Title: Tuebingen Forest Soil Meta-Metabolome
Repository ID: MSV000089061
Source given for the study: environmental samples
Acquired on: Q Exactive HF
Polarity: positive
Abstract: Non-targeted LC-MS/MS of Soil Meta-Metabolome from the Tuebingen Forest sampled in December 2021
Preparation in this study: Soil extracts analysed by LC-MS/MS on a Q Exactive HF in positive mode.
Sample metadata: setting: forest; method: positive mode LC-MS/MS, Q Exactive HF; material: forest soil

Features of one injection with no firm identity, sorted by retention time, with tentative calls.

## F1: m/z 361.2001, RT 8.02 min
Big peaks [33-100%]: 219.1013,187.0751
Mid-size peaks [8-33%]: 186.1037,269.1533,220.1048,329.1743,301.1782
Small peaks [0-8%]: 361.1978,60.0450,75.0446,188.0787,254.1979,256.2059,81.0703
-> Likely formula C21H28O5 ([M+H]+, ion C21H29O5+). Estimated probability 0.89.
Candidates for C21H28O5 [M+H]+, with the chance of each: COC(=O)c1cc2c(cc1OC)C1(C)CCCC(C)(C(=O)OC)C1CC2: 41% | COC(=O)C1(C)CCCC2(C)c3cc(OC)c(OC(C)=O)cc3CCC12: 10% | COC(=O)C1(C)CCCC2(C)c3cc(OCCC(=O)O)ccc3CCC12: 5% | other: 44%
Annotated peaks: 75.0446 = C3H7O2+ | 81.0703 = C6H9+ | 186.1037 = C13H14O+• | 187.0751 = C12H11O2+ | 219.1013 = C13H15O3+ | 269.1533 = C18H21O2+ loss of C3H8O3 | 329.1743 = C20H25O4+ loss of CH4O | 361.1978 = C21H29O5+ (precursor)

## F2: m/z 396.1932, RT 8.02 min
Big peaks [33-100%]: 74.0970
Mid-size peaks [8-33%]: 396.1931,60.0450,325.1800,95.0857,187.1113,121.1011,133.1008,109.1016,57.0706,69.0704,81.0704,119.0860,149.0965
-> Likely formula C22H31NO3 ([M+K]+, ion C22H31KNO3+). This ion alone may not settle the call. Estimated probability 0.79.
Annotated peaks: 57.0706 = C4H9+ | 60.0450 = C2H6NO+ | 69.0704 = C5H9+ | 74.0970 = C4H12N+ | 81.0704 = C6H9+ | 95.0857 = C7H11+ | 109.1016 = C8H13+ | 119.0860 = C9H11+ | 149.0965 = C10H13O+ | 187.1113 = C13H15O+ | 325.1800 = C21H25O3+ loss of CH6KN | 396.1931 = C22H31KNO3+ (precursor)

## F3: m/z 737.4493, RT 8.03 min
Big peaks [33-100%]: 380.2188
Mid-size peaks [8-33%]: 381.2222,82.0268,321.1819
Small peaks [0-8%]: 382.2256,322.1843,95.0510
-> Tentative composition C44H62N2NaO6+. Estimated probability 0.85.
Annotated peaks: 82.0268 = C2H5NNaO+ | 380.2188 = C22H31NNaO3+

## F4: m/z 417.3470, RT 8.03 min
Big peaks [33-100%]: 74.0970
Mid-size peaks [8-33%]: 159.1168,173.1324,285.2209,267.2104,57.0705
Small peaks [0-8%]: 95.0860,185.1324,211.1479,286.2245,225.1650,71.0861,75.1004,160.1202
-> By mass alone: 95.0860 C7H11+.

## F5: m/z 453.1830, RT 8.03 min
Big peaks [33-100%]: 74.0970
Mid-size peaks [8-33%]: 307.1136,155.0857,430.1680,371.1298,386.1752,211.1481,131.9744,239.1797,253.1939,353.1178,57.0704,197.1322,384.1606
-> By mass alone: 155.0857 C12H11+.

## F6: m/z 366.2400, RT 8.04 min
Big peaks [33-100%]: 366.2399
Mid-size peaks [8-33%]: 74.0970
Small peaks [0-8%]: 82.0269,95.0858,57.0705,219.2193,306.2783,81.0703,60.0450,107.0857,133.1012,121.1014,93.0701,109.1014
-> Likely formula C22H33NO2 ([M+Na]+, ion C22H33NNaO2+). This ion alone may not settle the call. Estimated probability 0.77.
Annotated peaks: 57.0705 = C4H9+ | 60.0450 = C2H6NO+ | 74.0970 = C4H12N+ | 81.0703 = C6H9+ | 82.0269 = C2H5NNaO+ | 93.0701 = C7H9+ | 95.0858 = C7H11+ | 107.0857 = C8H11+ | 109.1014 = C8H13+ | 366.2399 = C22H33NNaO2+ (precursor)

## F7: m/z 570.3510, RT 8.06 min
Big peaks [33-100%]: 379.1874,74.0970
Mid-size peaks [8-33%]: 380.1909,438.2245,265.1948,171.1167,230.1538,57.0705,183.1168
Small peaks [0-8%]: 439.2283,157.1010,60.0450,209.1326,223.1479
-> By mass alone: 171.1167 C13H15+, 157.1010 C12H13+.

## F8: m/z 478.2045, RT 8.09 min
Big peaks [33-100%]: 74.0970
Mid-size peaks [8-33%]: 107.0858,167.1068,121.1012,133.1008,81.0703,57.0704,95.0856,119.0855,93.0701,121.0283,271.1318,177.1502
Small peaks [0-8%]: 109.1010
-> By mass alone: 167.1068 C10H15O2+, 119.0855 C9H11+, 109.1010 C8H13+, 107.0858 C8H11+, 95.0856 C7H11+, 93.0701 C7H9+, 81.0703 C6H9+.

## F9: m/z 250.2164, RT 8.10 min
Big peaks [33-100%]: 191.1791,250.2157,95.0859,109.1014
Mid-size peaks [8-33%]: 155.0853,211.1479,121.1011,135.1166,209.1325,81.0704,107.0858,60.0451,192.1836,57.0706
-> Likely formula C16H27NO ([M+H]+, ion C16H28NO+). Estimated probability 0.83.
Annotated peaks: 57.0706 = C4H9+ | 60.0451 = C2H6NO+ | 81.0704 = C6H9+ | 95.0859 = C7H11+ | 107.0858 = C8H11+ | 109.1014 = C8H13+ | 191.1791 = C14H23+ loss of C2H5NO | 250.2157 = C16H28NO+ (precursor)

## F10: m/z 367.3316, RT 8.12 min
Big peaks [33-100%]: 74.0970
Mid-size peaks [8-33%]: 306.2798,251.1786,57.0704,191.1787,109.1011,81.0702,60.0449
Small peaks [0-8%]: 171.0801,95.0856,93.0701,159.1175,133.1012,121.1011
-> Tentatively the lipid FA 18:3;O amide of isobutylamine (C22H39NO2, [M+NH4]+). A better scan would help confirm this. Estimated probability 0.54.
Annotated peaks: 57.0704 = C4H9+ | 60.0449 = C2H6NO+ | 74.0970 = C4H12N+ | 81.0702 = C6H9+ | 93.0701 = C7H9+ | 95.0856 = C7H11+ | 109.1011 = C8H13+ | 191.1787 = C14H23+ | 306.2798 = C20H36NO+ loss of C2H7NO

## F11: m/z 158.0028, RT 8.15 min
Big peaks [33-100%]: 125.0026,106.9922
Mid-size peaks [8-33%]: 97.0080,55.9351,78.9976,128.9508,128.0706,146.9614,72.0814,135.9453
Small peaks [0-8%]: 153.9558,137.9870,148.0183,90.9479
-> No annotation.

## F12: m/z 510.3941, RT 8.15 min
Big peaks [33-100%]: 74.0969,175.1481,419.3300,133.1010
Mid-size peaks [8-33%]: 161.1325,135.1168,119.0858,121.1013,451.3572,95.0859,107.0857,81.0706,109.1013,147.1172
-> Tentative composition C33H52NO3+. This ion alone may not settle the call. Estimated probability 0.88.
Annotated peaks: 74.0969 = C4H12N+ | 81.0706 = C6H9+ | 95.0859 = C7H11+ | 107.0857 = C8H11+ | 109.1013 = C8H13+ | 119.0858 = C9H11+ | 161.1325 = C12H17+ | 175.1481 = C13H19+ | 419.3300 = C30H43O+ loss of C3H9NO2 | 451.3572 = C31H47O2+ loss of C2H5NO

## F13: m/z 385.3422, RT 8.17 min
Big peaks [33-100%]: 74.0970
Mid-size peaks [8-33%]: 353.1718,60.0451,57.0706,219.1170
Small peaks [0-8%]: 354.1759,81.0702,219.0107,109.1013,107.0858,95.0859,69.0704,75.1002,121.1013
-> Tentative composition C22H45N2O3+. This ion alone may not settle the call. Estimated probability 0.70.
Annotated peaks: 57.0706 = C4H9+ | 60.0451 = C2H6NO+ | 69.0704 = C5H9+ | 74.0970 = C4H12N+ | 81.0702 = C6H9+ | 95.0859 = C7H11+ | 107.0858 = C8H11+ | 109.1013 = C8H13+

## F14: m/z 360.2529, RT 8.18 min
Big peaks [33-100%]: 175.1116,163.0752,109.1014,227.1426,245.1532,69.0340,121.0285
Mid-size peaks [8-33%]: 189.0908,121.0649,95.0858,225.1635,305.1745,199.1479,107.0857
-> Likely formula C22H30O3 ([M+NH4]+, ion C22H34NO3+). Estimated probability 0.78.
Annotated peaks: 69.0340 = C4H5O+ | 95.0858 = C7H11+ | 107.0857 = C8H11+ | 109.1014 = C8H13+ | 121.0285 = C7H5O2+ | 121.0649 = C8H9O+ | 163.0752 = C10H11O2+ | 175.1116 = C12H15O+ | 189.0908 = C12H13O2+ | 199.1479 = C15H19+ | 225.1635 = C17H21+ | 227.1426 = C16H19O+ | 245.1532 = C16H21O2+

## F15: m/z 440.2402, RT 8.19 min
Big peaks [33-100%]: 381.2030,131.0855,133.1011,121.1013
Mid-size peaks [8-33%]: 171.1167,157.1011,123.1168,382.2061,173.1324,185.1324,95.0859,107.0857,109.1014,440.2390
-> Tentative composition C24H35NNaO5+. This ion alone may not settle the call. Estimated probability 0.70.
Annotated peaks: 95.0859 = C7H11+ | 107.0857 = C8H11+ | 109.1014 = C8H13+ | 157.1011 = C12H13+ | 171.1167 = C13H15+ | 185.1324 = C14H17+ | 381.2030 = C22H30NaO4+ loss of C2H5NO | 440.2390 = C24H35NNaO5+ (precursor)

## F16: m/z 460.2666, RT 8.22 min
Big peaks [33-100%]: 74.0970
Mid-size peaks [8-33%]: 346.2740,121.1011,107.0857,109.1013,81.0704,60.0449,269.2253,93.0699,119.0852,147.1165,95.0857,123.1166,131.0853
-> Tentative composition C24H39NNaO6+. This ion alone may not settle the call. Estimated probability 0.67.
Annotated peaks: 60.0449 = C2H6NO+ | 74.0970 = C4H12N+ | 81.0704 = C6H9+ | 93.0699 = C7H9+ | 95.0857 = C7H11+ | 107.0857 = C8H11+ | 109.1013 = C8H13+ | 119.0852 = C9H11+ | 346.2740 = C22H36NO2+

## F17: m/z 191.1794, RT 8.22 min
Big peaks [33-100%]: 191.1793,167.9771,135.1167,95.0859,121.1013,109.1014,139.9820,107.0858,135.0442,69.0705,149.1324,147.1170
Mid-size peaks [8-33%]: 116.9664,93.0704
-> The ion is C14H23+. Estimated probability 1.00.
Annotated peaks: 69.0705 = C5H9+ | 93.0704 = C7H9+ loss of C7H14 | 95.0859 = C7H11+ loss of C7H12 | 107.0858 = C8H11+ loss of C6H12 | 109.1014 = C8H13+ loss of C6H10 | 149.1324 = C11H17+ loss of C3H6 | 191.1793 = C14H23+ (precursor)

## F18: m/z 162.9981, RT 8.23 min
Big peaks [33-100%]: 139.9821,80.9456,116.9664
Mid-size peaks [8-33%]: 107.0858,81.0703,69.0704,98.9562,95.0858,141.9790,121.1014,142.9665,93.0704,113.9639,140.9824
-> Reads as inorganic or metal-containing ion. A better scan would help confirm this. Estimated probability 0.78.

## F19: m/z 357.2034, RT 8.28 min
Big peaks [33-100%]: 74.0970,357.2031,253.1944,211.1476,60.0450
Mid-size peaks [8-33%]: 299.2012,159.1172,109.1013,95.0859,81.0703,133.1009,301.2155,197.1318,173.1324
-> Likely formula C20H30O4 ([M+Na]+, ion C20H30NaO4+). Estimated probability 0.96.
Annotated peaks: 81.0703 = C6H9+ | 95.0859 = C7H11+ | 109.1013 = C8H13+ | 197.1318 = C15H17+ | 211.1476 = C16H19+ | 253.1944 = C19H25+ | 299.2012 = C20H27O2+ loss of H3NaO2 | 357.2031 = C20H30NaO4+ (precursor)

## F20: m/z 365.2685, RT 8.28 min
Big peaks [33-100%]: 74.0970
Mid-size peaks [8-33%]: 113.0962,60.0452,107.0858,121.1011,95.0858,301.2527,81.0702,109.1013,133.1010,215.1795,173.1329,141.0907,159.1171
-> Likely formula C22H36O4 ([M+H]+, ion C22H37O4+). Estimated probability 0.83.
Annotated peaks: 81.0702 = C6H9+ | 95.0858 = C7H11+ | 107.0858 = C8H11+ | 109.1013 = C8H13+ | 113.0962 = C7H13O+ | 141.0907 = C8H13O2+ | 215.1795 = C16H23+ | 301.2527 = C21H33O+ loss of CH2O2 + H2O

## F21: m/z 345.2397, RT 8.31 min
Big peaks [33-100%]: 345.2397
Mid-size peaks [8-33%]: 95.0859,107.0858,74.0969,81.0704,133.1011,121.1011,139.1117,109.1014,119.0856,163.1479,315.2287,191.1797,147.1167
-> Likely formula C20H34O3 ([M+Na]+, ion C20H34NaO3+). Estimated probability 0.81.
Annotated peaks: 81.0704 = C6H9+ | 95.0859 = C7H11+ | 107.0858 = C8H11+ | 109.1014 = C8H13+ | 119.0856 = C9H11+ | 139.1117 = C9H15O+ | 163.1479 = C12H19+ | 191.1797 = C14H23+ | 315.2287 = C19H32NaO2+ loss of CH2O | 345.2397 = C20H34NaO3+ (precursor)

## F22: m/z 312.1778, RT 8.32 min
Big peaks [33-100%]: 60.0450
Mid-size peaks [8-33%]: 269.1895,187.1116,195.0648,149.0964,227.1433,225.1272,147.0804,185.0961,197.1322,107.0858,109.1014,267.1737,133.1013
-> By mass alone: 109.1014 C8H13+, 107.0858 C8H11+.

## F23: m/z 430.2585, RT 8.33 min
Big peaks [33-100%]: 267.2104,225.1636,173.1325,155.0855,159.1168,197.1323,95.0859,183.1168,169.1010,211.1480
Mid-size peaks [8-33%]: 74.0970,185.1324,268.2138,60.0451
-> Tentative composition C25H36NO5+. Estimated probability 0.79.
Annotated peaks: 60.0451 = C2H6NO+ | 74.0970 = C4H12N+ | 95.0859 = C7H11+ | 155.0855 = C12H11+ | 169.1010 = C13H13+ | 183.1168 = C14H15+ | 185.1324 = C14H17+ | 197.1323 = C15H17+ | 211.1480 = C16H19+ | 225.1636 = C17H21+ | 267.2104 = C20H27+

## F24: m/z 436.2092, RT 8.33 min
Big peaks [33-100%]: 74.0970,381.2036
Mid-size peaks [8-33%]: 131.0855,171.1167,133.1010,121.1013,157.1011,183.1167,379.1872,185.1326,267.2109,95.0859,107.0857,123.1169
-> By mass alone: 171.1167 C13H15+, 157.1011 C12H13+, 107.0857 C8H11+, 95.0859 C7H11+.

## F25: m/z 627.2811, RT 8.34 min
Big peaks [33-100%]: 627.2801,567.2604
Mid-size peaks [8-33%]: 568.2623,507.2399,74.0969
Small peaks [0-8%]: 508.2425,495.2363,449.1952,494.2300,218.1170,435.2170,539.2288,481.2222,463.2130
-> Likely formula C35H38N4O7 ([M+H]+, ion C35H39N4O7+). Estimated probability 0.77.
Candidates for C35H38N4O7 [M+H]+, with the chance of each: CCC1c2cc3[nH]c4c(c3C)C(=O)C(O)(C(=O)OC)c4c3nc(cc4[nH]c(cc(n2)C1C)c(C(C)=O)c4C)C(C)C3CCC(=O)O: 42% | other: 58%
Annotated peaks: 74.0969 = C4H12N+ | 218.1170 = C13H16NO2+ | 449.1952 = C27H29O6+ | 495.2363 = C27H33N3O6+• | 507.2399 = C31H31N4O3+ | 539.2288 = C31H31N4O5+ loss of C4H8O2 | 567.2604 = C33H35N4O5+ loss of C2H4O2 | 627.2801 = C35H39N4O7+ (precursor)

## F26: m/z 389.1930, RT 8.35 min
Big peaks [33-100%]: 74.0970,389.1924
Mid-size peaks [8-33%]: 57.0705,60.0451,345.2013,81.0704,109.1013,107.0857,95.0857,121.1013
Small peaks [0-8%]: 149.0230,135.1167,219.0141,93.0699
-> Likely formula C20H30O6 ([M+Na]+, ion C20H30NaO6+). Much of the strong signal is not assigned to this ion.

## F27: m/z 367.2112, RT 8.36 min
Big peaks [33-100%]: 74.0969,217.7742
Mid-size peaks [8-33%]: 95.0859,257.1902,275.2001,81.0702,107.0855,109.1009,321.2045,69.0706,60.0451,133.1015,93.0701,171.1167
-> Likely formula C20H30O6 ([M+H]+, ion C20H31O6+). Estimated probability 0.92.
Annotated peaks: 69.0706 = C5H9+ | 81.0702 = C6H9+ | 93.0701 = C7H9+ | 95.0859 = C7H11+ | 107.0855 = C8H11+ | 109.1009 = C8H13+ | 171.1167 = C13H15+ | 257.1902 = C18H25O+ | 275.2001 = C18H27O2+ loss of C2H4O4

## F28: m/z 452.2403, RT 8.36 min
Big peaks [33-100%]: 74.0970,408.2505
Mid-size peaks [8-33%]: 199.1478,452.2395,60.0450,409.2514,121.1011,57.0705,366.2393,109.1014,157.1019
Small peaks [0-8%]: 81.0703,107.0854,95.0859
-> Tentative composition C25H35NNaO5+. This ion alone may not settle the call. Estimated probability 0.72.
Annotated peaks: 57.0705 = C4H9+ | 60.0450 = C2H6NO+ | 74.0970 = C4H12N+ | 81.0703 = C6H9+ | 95.0859 = C7H11+ | 107.0854 = C8H11+ | 109.1014 = C8H13+ | 157.1019 = C12H13+ | 199.1478 = C15H19+ | 408.2505 = C24H35NNaO3+ loss of CO2 | 452.2395 = C25H35NNaO5+ (precursor)

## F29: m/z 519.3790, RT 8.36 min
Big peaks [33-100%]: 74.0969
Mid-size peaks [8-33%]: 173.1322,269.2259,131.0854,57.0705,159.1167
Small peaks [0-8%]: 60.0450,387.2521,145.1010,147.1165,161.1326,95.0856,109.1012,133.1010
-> Likely formula C30H47NO5 ([M+NH4]+, ion C30H51N2O5+). Estimated probability 0.78.
Annotated peaks: 57.0705 = C4H9+ | 60.0450 = C2H6NO+ | 74.0969 = C4H12N+ | 95.0856 = C7H11+ | 109.1012 = C8H13+ | 161.1326 = C12H17+ | 269.2259 = C20H29+ | 387.2521 = C24H35O4+
